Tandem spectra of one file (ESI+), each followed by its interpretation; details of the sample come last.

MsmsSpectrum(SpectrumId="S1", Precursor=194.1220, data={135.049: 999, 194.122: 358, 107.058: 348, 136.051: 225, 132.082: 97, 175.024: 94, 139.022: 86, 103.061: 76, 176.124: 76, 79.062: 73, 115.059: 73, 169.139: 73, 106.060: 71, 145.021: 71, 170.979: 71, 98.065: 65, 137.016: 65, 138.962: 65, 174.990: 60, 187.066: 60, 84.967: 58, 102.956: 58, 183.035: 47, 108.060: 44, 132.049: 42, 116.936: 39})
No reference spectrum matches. Formula: undetermined. Mass differences fit C3H9N to 135.049. Retention time: 134 s.

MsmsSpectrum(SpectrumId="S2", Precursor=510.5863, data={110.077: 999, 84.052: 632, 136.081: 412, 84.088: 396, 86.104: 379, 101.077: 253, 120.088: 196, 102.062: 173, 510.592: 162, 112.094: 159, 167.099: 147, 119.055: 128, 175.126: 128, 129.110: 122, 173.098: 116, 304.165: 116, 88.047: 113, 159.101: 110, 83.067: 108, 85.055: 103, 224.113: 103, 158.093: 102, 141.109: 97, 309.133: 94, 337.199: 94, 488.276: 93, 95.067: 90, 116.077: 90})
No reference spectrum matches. Formula: undetermined. Retention time: 135 s.

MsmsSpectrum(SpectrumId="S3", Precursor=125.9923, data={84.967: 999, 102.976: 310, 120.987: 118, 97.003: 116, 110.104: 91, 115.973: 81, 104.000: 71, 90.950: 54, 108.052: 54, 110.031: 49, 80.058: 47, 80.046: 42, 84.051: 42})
Reads as inorganic or metal-containing ion. Confidence 0.80. Retention time: 141 s.

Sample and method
Organism or sample type: Mus musculus
Instrument: impact
This injection: time: 8 weeks post-infection; extract: organic (dichloromethane:methanol 3:1); material: ear tissue, lesion site or matched center; treatment: uninfected control
Dataset: Leishmania major ear infection Apr 2017
